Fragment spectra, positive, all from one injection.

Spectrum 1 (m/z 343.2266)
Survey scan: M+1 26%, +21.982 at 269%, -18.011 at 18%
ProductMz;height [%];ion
57.0707;50;C4H9+
58.0660;9;
69.0705;14;C5H9+
71.0861;4;C5H11+
81.0704;9;C6H9+
83.0861;18;C6H11+
95.0858;22;C7H11+
109.1016;17;C8H13+
111.1171;5;C8H15+
116.0707;14;
119.0492;59;C8H7O+
120.0525;11;
121.1013;4;C9H13+
123.1169;5;
189.0910;5;C12H13O2+
189.1033;4;
201.0908;6;C13H13O2+
217.1590;5;C15H21O+
231.1012;11;C14H15O3+
233.1531;15;C15H21O2+
245.1532;13;C16H21O2+ (loss of C6H10O)
257.1534;15;C17H21O2+ (loss of C5H10O)
259.1691;45;C17H23O2+ (loss of C5H8O)
260.1725;16;
269.1528;28;
287.1636;100;
288.1674;18;
297.2206;4;
299.1988;11;
325.2152;35;
326.1860;4;
326.2186;4;
341.2103;39;
341.2465;4;
341.3242;4;
343.2261;64;C22H31O3+ (precursor)
Interpretation: The ion is C22H31O3+. Confidence 0.99. It comes off at 660 s. CE 30.
Structure candidates for C22H30O3 [M+H]+, most likely first: 0.16 CCCCCc1cc2c(c(O)c1C=O)C1C=C(C)CCC1C(C)(C)O2; 0.09 CCCCCc1cc(O)c2c(c1C=O)OC(C)(C)C1CCC(C)=CC21; 0.05 CCCCCc1cc2c(c(O)c1C=O)C=CC(C)(CCC=C(C)C)O2; 0.70 not listed

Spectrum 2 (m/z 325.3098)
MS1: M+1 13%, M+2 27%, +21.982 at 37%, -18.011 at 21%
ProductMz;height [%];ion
55.0551;7;C4H7+
57.0707;21;C4H9+
62.0608;100;
67.0550;4;
69.0706;30;C5H9+
71.0862;10;C5H11+
81.0704;17;C6H9+
83.0860;30;C6H11+
85.0653;5;C5H9O+
85.1017;7;C6H13+
88.0762;3;
89.0602;4;
95.0859;28;C7H11+
96.0893;4;
97.1015;23;C7H13+
98.9845;5;
99.0807;5;C6H11O+
107.0857;5;C8H11+
109.1014;37;C8H13+
111.1170;16;C8H15+
113.0962;3;
115.0867;4;
121.1012;9;C9H13+
123.1168;26;
125.0961;4;
125.1324;5;C9H17+
135.1167;6;C10H15+
137.1323;11;C10H17+
139.1115;4;
149.1322;6;C11H17+
151.1479;8;C11H19+
163.1479;5;C12H19+
177.1635;5;C13H21+
205.1944;3;
308.2939;5;
309.2787;6;C20H37O2+ (loss of CH4)
Interpretation: The ion is C21H41O2+. Likely class: Fatty Acyls. Confidence 1.00. It comes off at 661 s. CE 30.

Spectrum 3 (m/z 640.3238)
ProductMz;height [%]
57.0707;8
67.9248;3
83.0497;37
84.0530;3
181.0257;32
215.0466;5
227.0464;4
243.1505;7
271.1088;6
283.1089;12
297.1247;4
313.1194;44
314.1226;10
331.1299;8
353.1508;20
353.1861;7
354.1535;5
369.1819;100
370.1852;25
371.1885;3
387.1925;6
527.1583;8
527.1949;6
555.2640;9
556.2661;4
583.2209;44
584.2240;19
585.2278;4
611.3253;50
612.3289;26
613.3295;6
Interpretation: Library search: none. No confident formula. Small ions: 83.0497 C5H7O+. The spectrum may be mixed. It comes off at 662 s. CE 30.

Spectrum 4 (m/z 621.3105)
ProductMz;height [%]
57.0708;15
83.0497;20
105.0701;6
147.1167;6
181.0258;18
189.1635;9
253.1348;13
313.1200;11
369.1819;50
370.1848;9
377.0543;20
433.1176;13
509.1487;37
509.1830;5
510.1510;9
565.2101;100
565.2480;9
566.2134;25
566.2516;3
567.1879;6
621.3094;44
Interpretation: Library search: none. No confident formula. Small ions: 147.1167 C11H15+, 105.0701 C8H9+, 83.0497 C5H7O+. The spectrum may be mixed. It comes off at 663 s. CE 30.

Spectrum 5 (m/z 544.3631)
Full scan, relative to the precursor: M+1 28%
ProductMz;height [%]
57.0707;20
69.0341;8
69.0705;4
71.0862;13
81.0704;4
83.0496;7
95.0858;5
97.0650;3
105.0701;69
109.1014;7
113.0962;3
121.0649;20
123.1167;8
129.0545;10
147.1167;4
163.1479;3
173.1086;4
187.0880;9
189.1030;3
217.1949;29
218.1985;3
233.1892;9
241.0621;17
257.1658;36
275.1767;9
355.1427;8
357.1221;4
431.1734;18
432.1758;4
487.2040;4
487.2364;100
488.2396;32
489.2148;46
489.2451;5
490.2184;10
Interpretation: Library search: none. No confident formula. Small ions: 129.0545 C6H9O3+, 121.0649 C8H9O+, 109.1014 C8H13+, 105.0701 C8H9+, 83.0496 C5H7O+, 71.0862 C5H11+, 69.0341 C4H5O+. It comes off at 663 s. CE 30.

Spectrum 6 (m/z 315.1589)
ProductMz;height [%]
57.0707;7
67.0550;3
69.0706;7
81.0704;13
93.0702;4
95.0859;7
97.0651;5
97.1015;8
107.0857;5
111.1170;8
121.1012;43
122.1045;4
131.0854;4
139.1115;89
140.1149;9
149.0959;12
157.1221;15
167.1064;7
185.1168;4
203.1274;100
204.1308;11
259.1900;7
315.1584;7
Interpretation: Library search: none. Ranked ion formulas (unconfirmed): C19H23O4+, score 0.89. Under C19H23O4+: peaks explained: 185.1168 C10H17O3+, 167.1064 C10H15O2+, 157.1221 C9H17O2+, 149.0959 C10H13O+, 139.1115 C9H15O+, 121.1012 C9H13+, 111.1170 C8H15+, 107.0857 C8H11+, 97.1015 C7H13+, 97.0651 C6H9O+, 95.0859 C7H11+, 81.0704 C6H9+, 69.0706 C5H9+, 57.0707 C4H9+. The spectrum may be mixed. It comes off at 663 s. CE 30.

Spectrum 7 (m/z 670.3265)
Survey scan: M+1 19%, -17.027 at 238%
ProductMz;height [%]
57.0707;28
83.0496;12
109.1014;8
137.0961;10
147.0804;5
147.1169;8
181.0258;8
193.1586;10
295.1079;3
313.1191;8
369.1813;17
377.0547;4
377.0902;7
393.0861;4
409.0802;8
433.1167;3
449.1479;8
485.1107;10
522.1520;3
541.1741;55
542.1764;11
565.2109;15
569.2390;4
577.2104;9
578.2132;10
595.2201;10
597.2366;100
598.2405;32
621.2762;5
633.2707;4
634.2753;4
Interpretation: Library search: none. No confident formula. Small ions: 147.1169 C11H15+, 137.0961 C9H13O+, 109.1014 C8H13+, 83.0496 C5H7O+. It comes off at 664 s. CE 30.

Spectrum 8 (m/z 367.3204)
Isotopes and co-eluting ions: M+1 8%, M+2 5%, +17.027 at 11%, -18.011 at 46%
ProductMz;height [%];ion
57.0707;60;C4H9+
69.0706;100;C5H9+
71.0862;14;C5H11+
81.0704;17;C6H9+
83.0860;36;C6H11+
85.0653;8;C5H9O+
85.1015;9;C6H13+
89.0601;7;
95.0858;37;C7H11+
97.1015;26;C7H13+
99.0808;13;C6H11O+
105.0700;10;C8H9+
107.0857;8;C8H11+
109.1013;35;C8H13+
111.0806;9;C7H11O+
111.1170;18;C8H15+
116.1071;18;
119.0492;17;C8H7O+
121.1011;11;C9H13+
123.1168;41;
135.1165;10;C10H15+
137.1324;10;C10H17+
149.1321;14;C11H17+
163.1474;7;
229.1219;12;
255.1139;4;
257.1168;28;
283.2627;12;C18H35O2+ (loss of C5H8O)
287.1401;20;
299.2569;9;
311.1766;10;
313.1790;41;
316.2108;8;
340.3201;11;
365.2101;18;
367.3175;7;C23H43O3+ (precursor)
Interpretation: Ion formula probably C23H43O3+. Confidence 0.90. It comes off at 664 s. CE 30.

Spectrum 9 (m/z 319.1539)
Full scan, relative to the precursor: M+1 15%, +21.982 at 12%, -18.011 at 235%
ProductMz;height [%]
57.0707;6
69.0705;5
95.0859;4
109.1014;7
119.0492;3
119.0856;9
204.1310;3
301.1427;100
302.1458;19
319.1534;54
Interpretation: Ion formula probably C18H23O5+. This spectrum alone may not be enough to confirm it. It comes off at 664 s. CE 30.

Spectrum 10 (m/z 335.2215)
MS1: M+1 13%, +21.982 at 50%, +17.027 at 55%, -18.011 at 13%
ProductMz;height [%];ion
57.0707;15;C4H9+
69.0705;9;C5H9+
71.0862;6;C5H11+
81.0704;8;C6H9+
83.0497;3;
83.0861;5;C6H11+
85.1017;48;C6H13+
89.0602;6;
95.0859;10;C7H11+
97.1016;3;
102.0916;4;
107.0858;4;C8H11+
109.1013;9;C8H13+
121.1012;4;C9H13+
123.1169;13;
149.0232;100;C8H5O3+
149.1323;3;
150.0265;9;
Interpretation: Ion C20H31O4+, likely [M+H]+ of C20H30O4; structure open. Confidence 0.86. It comes off at 664 s. CE 30.

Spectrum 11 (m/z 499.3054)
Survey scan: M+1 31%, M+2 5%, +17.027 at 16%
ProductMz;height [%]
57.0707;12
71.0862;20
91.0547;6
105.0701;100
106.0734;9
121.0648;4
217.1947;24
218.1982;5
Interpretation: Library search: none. Ranked ion formulas (unconfirmed): C30H43O6+, score 0.77. Under C30H43O6+: fragments: 217.1947 C16H25+, 121.0648 C8H9O+, 105.0701 C8H9+, 91.0547 C7H7+, 71.0862 C5H11+, 57.0707 C4H9+. It comes off at 665 s. CE 30.

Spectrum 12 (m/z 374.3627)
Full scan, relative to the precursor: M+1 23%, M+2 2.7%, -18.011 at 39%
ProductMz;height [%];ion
56.0503;5;C3H6N+
57.0707;18;C4H9+
69.0706;11;C5H9+
71.0498;9;C4H7O+
71.0862;11;C5H11+
74.0607;8;C3H8NO+
81.0704;7;C6H9+
83.0497;10;C5H7O+
83.0861;6;C6H11+
85.1016;5;C6H13+
88.0761;5;C4H10NO+
91.0578;6;
95.0860;13;C7H11+
97.1015;4;C7H13+
101.0600;12;C5H9O2+
102.0916;11;C5H12NO+
109.1013;13;C8H13+
116.0708;2;C5H10NO2+
118.0864;4;C5H12NO2+
119.0493;4;
121.1012;2;C9H13+
122.0812;13;C4H12NO3+
123.0805;4;C8H11O+
123.1168;17;
134.1254;8;
135.1166;4;C10H15+
276.2599;4;
311.2924;3;
326.3413;24;C21H44NO+ (loss of CH4O2)
327.3446;8;
356.3509;2;
357.2993;19;
358.3028;2;
366.3346;4;
372.3464;6;
374.3621;100;C22H48NO3+ (precursor)
Interpretation: Ion formula probably C22H48NO3+. This spectrum alone may not be enough to confirm it. Confidence 0.78. It comes off at 665 s. CE 30.
Structure candidates for C22H47NO3 [M+H]+, most likely first: 0.43 2-[hexadecyl-[2-(2-hydroxyethoxy)ethyl]amino]ethanol, CCCCCCCCCCCCCCCCN(CCO)CCOCCO; 0.57 not listed

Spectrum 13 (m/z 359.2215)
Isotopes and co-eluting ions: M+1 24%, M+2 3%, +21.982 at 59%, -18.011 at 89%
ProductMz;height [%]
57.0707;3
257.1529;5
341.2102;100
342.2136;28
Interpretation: Ion C22H31O4+, likely [M+H]+ of C22H30O4; structure open. It comes off at 666 s. CE 30.

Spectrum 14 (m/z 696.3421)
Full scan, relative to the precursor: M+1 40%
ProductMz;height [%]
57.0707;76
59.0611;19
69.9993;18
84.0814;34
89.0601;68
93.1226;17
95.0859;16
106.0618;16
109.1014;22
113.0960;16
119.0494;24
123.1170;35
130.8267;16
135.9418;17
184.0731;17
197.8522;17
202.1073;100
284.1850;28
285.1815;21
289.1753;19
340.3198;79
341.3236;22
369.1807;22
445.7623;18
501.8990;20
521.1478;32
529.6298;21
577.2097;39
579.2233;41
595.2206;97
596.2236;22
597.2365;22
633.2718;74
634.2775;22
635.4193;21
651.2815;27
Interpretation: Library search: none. No confident formula. Small ions: 113.0960 C7H13O+, 109.1014 C8H13+, 95.0859 C7H11+, 89.0601 C4H9O2+, 84.0814 C5H10N+. Commonly read as 89.0601 (polyethylene glycol unit), 84.0814 (lysine or pipecolate immonium), though other structures fit. It comes off at 667 s. CE 30.

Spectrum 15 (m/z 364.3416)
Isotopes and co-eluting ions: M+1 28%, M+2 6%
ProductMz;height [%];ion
57.0707;25;C4H9+
69.0706;8;C5H9+
71.0862;23;C5H11+
81.0705;7;C6H9+
83.0861;9;C6H11+
85.1017;24;C6H13+
89.0602;100;
90.0635;5;
95.0859;11;C7H11+
97.1014;4;C7H13+
99.1171;3;
102.0916;17;
107.0706;12;C4H11O3+
109.1013;13;C8H13+
111.1171;4;C8H15+
121.1008;5;C9H13+
123.1168;18;
133.0858;29;
135.1165;3;
137.0958;4;
137.1324;5;C10H17+
151.0963;67;C6H15O4+
152.0995;5;
185.0418;4;
203.0522;12;
283.2625;6;
291.2521;12;
302.1954;3;
340.3200;6;
341.3240;4;
Interpretation: [M+NH4]+ of C20H42O4; a weak lead is 2-[2-(2-tetradecoxyethoxy)ethoxy]ethanol, CCCCCCCCCCCCCCOCCOCCOCCO or something close to it. Likely class: Organooxygen compounds. Confidence 0.60. It comes off at 668 s. CE 30.
Structure candidates for C20H42O4 [M+NH4]+, most likely first: 0.60 2-[2-(2-tetradecoxyethoxy)ethoxy]ethanol, CCCCCCCCCCCCCCOCCOCCOCCO; 0.40 not listed

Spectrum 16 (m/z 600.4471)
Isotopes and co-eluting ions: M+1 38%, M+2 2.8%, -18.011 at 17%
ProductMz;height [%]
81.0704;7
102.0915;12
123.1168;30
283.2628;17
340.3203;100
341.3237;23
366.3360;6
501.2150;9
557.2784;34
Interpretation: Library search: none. No confident formula. Small ions: 102.0915 C5H12NO+, 81.0704 C6H9+. It comes off at 669 s. CE 30.

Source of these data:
Species: Cricetulus griseus
Mass spectrometer: Thermo Q Exactive Orbitrap
Sample: extract: acidified chloroform/methanol (1:2); material: Golgi membrane from CHO cells; chromatography: Reversed phase; ACQUITY BEH C8 column (2.1 × 100 mm, 1.7 µm); Golgi membrane sample
Title: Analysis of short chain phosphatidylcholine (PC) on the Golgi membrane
